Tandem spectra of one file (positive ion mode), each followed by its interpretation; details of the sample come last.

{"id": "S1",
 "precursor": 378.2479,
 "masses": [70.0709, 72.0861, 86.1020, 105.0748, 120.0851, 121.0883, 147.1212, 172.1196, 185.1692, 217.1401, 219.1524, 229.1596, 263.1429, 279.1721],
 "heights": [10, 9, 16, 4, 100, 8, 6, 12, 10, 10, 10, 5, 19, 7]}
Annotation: Candidate ion formulas, none certain: C22H36NO2S+ (41% of fragment height). RT = 228 s

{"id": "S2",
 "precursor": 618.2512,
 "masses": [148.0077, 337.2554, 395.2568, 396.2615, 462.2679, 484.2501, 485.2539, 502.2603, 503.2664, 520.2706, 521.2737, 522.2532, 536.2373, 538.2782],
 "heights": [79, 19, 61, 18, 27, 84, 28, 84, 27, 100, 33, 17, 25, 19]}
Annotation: Best ion formula, uncertain: C26H46NNaO10PS+. RT = 255 s.
Candidates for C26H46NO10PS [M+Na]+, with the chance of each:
- CC(CCC(=O)NCCS(=O)(=O)O)C1CCC2C3C(O)CC4CC(OP(=O)(O)O)CCC4(C)C3CC(O)C12C (17%)
- not listed (83%)
Assigned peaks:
- 148.0077 = C4H6NO3S+

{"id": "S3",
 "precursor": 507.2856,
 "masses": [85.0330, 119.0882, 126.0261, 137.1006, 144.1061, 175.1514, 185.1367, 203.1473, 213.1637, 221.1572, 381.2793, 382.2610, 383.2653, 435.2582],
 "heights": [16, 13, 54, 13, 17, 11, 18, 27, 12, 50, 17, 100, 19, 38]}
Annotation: No annotation. RT = 258 s

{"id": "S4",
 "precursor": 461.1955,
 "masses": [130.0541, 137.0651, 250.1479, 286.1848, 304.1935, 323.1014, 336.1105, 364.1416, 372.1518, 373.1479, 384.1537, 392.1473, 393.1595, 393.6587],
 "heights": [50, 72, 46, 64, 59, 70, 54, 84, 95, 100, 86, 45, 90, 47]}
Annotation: No confident match or formula. RT = 275 s

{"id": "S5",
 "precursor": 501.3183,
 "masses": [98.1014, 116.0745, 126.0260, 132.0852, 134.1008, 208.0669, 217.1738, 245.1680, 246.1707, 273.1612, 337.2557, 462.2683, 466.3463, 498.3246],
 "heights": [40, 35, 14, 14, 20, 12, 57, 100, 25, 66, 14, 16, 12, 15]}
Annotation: No annotation. RT = 280 s

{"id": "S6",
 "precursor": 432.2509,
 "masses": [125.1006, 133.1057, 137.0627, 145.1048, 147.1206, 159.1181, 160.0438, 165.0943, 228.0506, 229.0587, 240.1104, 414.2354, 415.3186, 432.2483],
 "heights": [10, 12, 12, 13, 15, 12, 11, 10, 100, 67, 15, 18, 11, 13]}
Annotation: Unknown. RT = 281 s

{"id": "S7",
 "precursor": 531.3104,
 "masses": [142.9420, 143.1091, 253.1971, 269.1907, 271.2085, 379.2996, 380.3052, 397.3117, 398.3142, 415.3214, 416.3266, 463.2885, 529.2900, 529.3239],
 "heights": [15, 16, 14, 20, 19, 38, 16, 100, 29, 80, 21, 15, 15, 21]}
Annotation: Best ion formula, uncertain: C27H48O8P+. A better scan would help confirm this. Much of the strong signal is not assigned to this ion. RT = 289 s

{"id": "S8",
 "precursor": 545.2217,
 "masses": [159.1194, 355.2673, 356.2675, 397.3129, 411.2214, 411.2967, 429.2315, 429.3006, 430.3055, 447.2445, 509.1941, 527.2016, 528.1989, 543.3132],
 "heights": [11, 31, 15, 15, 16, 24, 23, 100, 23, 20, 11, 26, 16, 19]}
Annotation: Mass differences fit NH3 to 528.1989, H3PO4 to 447.2445. RT = 293 s

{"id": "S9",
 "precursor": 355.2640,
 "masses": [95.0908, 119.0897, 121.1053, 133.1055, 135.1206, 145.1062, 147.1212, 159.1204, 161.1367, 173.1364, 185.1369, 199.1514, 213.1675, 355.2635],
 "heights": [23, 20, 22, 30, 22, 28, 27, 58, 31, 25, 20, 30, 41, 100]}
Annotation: Composition C24H35O2+; not identified further. A better scan would help confirm this. Much of the strong signal is not assigned to this ion. RT = 303 s

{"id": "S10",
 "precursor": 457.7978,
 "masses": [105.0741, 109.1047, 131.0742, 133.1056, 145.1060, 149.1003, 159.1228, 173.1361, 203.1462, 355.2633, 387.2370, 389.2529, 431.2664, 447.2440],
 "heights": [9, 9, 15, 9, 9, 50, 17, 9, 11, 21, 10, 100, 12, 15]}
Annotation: No confident match or formula. RT = 304 s

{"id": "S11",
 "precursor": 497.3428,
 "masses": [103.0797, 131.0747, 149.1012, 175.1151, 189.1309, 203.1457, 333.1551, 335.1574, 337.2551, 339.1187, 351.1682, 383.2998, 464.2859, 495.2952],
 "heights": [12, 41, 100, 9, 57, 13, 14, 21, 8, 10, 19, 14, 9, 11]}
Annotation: Best ion formula, uncertain: C27H49N2O4S+. This ion alone may not settle the call. RT = 317 s.
Assigned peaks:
- 203.1457 = C14H19O+
- 189.1309 = C10H21OS+
- 175.1151 = C9H19OS+
- 149.1012 = C7H17OS+

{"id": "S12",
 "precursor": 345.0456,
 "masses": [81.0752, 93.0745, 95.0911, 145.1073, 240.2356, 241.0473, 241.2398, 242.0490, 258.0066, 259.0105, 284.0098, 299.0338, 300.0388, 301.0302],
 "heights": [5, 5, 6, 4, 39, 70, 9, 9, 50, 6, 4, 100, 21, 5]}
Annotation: Candidate ion formulas, none certain: C10H15N2NaO8P+ (58% of fragment height). RT = 326 s

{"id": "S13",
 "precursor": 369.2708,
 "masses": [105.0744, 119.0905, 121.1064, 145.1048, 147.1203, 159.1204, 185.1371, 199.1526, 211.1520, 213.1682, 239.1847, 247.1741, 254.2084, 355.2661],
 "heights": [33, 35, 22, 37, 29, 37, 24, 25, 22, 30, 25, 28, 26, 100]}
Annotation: No annotation. RT = 334 s

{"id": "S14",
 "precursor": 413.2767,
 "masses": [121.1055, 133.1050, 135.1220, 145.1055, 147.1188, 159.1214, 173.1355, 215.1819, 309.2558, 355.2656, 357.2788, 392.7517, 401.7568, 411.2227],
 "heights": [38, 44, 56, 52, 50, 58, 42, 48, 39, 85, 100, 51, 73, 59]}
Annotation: Not annotated. RT = 354 s

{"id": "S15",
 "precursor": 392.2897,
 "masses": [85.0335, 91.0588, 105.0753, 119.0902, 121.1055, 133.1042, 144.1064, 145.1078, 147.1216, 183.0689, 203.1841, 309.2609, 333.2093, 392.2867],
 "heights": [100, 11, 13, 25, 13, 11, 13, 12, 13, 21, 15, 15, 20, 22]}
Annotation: No annotation. RT = 365 s

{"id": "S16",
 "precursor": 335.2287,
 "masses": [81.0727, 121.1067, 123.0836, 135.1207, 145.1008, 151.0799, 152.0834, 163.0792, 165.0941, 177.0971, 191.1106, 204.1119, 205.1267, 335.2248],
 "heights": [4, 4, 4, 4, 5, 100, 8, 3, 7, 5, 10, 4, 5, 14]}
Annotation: Candidate ion formulas, none certain: C17H35O4S+ (70% of fragment height). RT = 366 s

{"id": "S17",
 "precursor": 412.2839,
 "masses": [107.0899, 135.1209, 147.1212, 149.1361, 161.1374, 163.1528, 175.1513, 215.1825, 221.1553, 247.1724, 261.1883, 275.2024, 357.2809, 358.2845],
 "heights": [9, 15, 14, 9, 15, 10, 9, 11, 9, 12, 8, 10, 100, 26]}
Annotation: Candidate ion formulas, none certain: C26H38NO3+ (44% of fragment height). RT = 373 s

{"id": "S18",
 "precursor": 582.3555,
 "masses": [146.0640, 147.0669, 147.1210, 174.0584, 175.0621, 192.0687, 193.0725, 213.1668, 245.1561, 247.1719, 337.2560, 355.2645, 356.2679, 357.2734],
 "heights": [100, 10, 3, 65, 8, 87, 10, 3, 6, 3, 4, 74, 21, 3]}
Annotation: Best ion formula, uncertain: C30H50N3O6S+. What was isolated is the M+2 isotope of that ion. RT = 380 s

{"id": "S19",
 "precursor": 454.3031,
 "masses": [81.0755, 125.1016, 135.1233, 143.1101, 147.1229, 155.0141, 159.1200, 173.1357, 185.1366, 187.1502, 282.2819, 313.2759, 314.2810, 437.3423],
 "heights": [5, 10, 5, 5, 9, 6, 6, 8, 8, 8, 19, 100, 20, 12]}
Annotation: Candidate ion formulas, none certain: C25H44NO4S+ (70% of fragment height). RT = 399 s

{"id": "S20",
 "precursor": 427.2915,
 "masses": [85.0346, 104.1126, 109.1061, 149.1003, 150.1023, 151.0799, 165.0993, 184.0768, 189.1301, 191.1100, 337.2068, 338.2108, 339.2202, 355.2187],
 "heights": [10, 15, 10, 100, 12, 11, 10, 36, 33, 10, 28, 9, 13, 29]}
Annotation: No confident match or formula. RT = 411 s

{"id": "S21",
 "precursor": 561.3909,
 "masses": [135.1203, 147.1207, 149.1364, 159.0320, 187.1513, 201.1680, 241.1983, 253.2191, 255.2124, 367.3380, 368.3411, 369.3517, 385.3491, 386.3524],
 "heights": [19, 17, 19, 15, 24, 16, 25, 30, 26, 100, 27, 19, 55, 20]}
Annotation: No annotation. RT = 417 s

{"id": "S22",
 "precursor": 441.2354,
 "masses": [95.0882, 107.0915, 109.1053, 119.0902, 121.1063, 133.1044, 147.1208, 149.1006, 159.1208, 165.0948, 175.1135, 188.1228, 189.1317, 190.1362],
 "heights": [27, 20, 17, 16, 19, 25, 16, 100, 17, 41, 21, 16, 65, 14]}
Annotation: Unassigned. RT = 421 s

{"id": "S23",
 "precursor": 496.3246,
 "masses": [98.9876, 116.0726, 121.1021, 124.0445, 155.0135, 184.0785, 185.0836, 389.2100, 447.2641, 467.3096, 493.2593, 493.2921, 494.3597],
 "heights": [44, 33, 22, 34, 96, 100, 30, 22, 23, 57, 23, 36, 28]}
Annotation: Unassigned. RT = 435 s

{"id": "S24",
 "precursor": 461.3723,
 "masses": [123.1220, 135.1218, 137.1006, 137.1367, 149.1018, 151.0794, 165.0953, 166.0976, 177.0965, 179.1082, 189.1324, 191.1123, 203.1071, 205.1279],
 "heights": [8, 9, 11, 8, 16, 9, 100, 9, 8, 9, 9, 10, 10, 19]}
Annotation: Unassigned. RT = 448 s

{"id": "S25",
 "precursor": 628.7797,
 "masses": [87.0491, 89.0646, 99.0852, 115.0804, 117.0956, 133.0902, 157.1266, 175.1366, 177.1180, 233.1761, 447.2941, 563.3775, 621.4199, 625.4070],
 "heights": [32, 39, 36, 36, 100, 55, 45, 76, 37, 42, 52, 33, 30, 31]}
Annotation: Likely siloxane background ion. A better scan would help confirm this. RT = 541 s

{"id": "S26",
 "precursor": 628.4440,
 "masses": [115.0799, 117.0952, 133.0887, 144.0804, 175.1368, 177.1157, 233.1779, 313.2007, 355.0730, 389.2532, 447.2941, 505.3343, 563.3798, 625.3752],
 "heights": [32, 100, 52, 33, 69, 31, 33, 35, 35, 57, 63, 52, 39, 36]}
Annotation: Likely siloxane background ion. A better scan would help confirm this. RT = 543 s

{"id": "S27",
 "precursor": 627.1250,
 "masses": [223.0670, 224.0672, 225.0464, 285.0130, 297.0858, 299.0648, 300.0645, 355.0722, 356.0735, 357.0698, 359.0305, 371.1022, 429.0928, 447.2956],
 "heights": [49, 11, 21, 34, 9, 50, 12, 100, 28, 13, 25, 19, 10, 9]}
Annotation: Likely siloxane background ion. RT = 544 s

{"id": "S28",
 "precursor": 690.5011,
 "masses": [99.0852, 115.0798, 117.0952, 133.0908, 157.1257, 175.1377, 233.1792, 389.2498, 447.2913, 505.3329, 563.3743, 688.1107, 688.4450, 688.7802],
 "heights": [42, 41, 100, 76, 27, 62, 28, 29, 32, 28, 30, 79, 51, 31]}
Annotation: Best ion formula, uncertain: C33H72NO13+. The call may need more than this one scan. Much of the strong signal is not assigned to this ion. RT = 546 s

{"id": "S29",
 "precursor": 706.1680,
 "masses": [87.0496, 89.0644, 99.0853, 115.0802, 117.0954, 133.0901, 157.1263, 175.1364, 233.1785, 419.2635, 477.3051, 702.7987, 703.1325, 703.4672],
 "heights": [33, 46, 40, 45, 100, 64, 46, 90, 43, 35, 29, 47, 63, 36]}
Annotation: Candidate ion formulas, none certain: C33H38BrFNO10+ (59% of fragment height). RT = 582 s

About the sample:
Source: Mus musculus
Instrument: impact
Sample metadata: method: LC-MS C18 positive ESI, maXis Impact; time: day 35 post-infection; extract: 50% methanol; material: feces; latitude and longitude as deposited: 32.84 N, 117.26 W; infection phase: post; treatment: uninfected control; health: healthy
